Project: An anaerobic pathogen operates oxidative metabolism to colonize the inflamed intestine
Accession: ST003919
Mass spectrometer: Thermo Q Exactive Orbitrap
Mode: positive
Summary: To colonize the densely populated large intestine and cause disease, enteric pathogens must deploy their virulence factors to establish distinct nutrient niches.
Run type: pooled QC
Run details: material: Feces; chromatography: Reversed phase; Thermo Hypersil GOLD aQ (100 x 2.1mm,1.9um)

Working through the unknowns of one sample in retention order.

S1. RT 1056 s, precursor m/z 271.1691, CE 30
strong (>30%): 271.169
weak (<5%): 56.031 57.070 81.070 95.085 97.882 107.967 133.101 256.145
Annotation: Tentative composition C18H23O2+. The call may need more than this one scan.

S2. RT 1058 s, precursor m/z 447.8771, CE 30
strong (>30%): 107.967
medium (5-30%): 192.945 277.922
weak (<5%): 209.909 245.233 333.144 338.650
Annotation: Reads as salt cluster ion (N5O15Na6+).

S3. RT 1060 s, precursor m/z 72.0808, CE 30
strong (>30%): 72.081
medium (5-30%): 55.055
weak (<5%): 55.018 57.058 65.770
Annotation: Composition C4H10N+; not identified further. May be an in-source fragment.
Peak assignments: m/z 55.055 C4H7+ loss of NH3; m/z 72.081 precursor
